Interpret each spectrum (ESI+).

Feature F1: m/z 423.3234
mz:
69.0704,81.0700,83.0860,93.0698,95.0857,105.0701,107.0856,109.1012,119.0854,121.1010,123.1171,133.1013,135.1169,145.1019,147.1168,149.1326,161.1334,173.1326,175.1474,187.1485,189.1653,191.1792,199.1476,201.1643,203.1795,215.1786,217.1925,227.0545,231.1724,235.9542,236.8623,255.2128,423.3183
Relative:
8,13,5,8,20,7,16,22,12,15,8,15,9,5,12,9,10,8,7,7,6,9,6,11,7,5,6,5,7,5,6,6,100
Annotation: Tentative formulas, best first: C22H48O5P+ (score 0.65, explains 91%); C27H44NaO2+ (score 0.09, explains 91%). Top candidate: [M+H]+ of C22H47O5P. Assuming C22H48O5P+: fragments: 215.1786 C16H23+, 203.1795 C15H23+, 201.1643 C15H21+, 199.1476 C15H19+, 191.1792 C14H23+, 187.1485 C14H19+, 175.1474 C13H19+, 119.0854 C9H11+, 109.1012 C8H13+, 107.0856 C8H11+, 105.0701 C8H9+, 95.0857 C7H11+, 93.0698 C7H9+, 83.0860 C6H11+, 81.0700 C6H9+, 69.0704 C5H9+. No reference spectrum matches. Elutes at 555 s.

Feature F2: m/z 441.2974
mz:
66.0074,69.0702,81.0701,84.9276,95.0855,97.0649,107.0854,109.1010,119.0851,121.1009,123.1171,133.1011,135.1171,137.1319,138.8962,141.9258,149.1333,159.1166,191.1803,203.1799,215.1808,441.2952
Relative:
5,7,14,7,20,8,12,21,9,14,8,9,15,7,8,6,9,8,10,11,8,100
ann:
-,C5H9+,C6H9+,-,C7H11+,C6H9O+,C8H11+,C8H13+,C9H11+,-,-,-,-,C10H17+,-,-,-,-,C14H23+,C15H23+,-,C26H42NaO4+ precursor
Annotation: Ion formula probably C26H42NaO4+. Elutes at 563 s.
Structure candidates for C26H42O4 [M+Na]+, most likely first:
Maxacalcitol, C=C1C(=CC=C2CCCC3(C)C2CCC3C(C)OCCC(C)(C)O)CC(O)CC1O 34%
C=C1C(=CC=C2CCCC3(C)C2CCC3C(C)COCC(C)(C)O)CC(O)CC1O 4%
not listed 62%

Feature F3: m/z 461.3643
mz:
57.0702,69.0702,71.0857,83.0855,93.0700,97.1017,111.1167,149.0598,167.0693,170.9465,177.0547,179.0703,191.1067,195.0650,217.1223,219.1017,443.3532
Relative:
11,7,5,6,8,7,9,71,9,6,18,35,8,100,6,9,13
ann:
C4H9+,C5H9+,C5H11+,C6H11+,C7H9+,C7H13+,C8H15+,C9H9O2+,-,-,C10H9O3+,C10H11O3+,C12H15O2+,C10H11O4+,C14H17O2+,C13H15O3+,C29H47O3+ (H2O lost)
Annotation: [M+H]+ of C29H48O4; a weak lead is Cc1c(C)c2c(c(C(=O)O)c1O)CCC(C)(CCCC(C)CCCC(C)CCCC(C)C)O2 or something close to it. Likely class: Prenol lipids. Elutes at 564 s.
Structure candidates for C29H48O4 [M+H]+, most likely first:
Cc1c(C)c2c(c(C(=O)O)c1O)CCC(C)(CCCC(C)CCCC(C)CCCC(C)C)O2 11%
Cc1c(O)c(C)c(C(=O)O)c2c1CCC(C)(CCCC(C)CCCC(C)CCCC(C)C)O2 4%
Cc1cc(OCC(=O)O)cc2c1OC(C)(CCCC(C)CCCC(C)CCCC(C)C)CC2 3%
Cc1c(O)c(C(=O)O)c(C)c2c1CCC(C)(CCCC(C)CCCC(C)CCCC(C)C)O2 (in silico) 3%
not listed 79%

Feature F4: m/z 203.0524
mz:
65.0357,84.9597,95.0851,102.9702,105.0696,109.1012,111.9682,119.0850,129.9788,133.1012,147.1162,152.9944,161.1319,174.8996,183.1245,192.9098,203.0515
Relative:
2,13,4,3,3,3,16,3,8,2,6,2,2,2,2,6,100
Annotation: Fragments with one fitting formula: 105.0696 C8H9+. No confident formula. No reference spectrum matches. Elutes at 725 s.

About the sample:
Source given for the study: environmental samples
Mass spectrometer: Q Exactive
Run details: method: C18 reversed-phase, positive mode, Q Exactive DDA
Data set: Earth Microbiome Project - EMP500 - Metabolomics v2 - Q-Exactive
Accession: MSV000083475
